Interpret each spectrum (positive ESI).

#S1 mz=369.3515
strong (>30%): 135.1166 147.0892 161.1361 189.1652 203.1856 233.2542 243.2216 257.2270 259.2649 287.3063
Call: Ion formula probably C27H45+. This scan alone may not settle the call. Some main peaks are unassigned, so the spectrum may be mixed. Eluted at 28.6 min.

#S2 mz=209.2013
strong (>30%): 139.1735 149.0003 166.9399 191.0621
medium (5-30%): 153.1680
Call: Composition C13H25N2+; not identified further. This scan alone may not settle the call. Some main peaks are unassigned, so the spectrum may be mixed. Eluted at 28.6 min.

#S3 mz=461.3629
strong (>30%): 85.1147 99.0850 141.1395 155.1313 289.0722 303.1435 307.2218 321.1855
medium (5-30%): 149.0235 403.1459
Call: Ion formula probably C29H49O4+. Another ion of the same compound would help confirm this. Some main peaks are unassigned, so the spectrum may be mixed. Eluted at 28.7 min.

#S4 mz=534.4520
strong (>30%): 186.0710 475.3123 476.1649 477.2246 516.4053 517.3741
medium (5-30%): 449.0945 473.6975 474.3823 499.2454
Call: Ion formula probably C33H60NO4+. This scan alone may not settle the call. Some main peaks are unassigned, so the spectrum may be mixed. Eluted at 28.7 min.

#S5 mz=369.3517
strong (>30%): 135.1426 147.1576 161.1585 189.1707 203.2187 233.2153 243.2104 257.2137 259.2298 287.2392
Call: Ion formula probably C27H45+. Some main peaks are unassigned, so the spectrum may be mixed. Eluted at 29.0 min.

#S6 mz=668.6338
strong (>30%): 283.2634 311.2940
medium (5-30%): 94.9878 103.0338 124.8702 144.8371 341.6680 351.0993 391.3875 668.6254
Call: Ion formula probably C45H82NO2+. Eluted at 29.0 min.

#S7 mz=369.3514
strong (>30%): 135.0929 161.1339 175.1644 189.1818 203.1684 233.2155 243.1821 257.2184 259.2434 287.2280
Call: Ion formula probably C27H45+. This scan alone may not settle the call. Some main peaks are unassigned, so the spectrum may be mixed. Eluted at 29.1 min.

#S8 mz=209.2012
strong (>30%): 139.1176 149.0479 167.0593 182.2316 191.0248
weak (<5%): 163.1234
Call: Reads as siloxane background ion. This scan alone may not settle the call. Eluted at 29.2 min.

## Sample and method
Mass spectrometer: LTQ Velos ETD
This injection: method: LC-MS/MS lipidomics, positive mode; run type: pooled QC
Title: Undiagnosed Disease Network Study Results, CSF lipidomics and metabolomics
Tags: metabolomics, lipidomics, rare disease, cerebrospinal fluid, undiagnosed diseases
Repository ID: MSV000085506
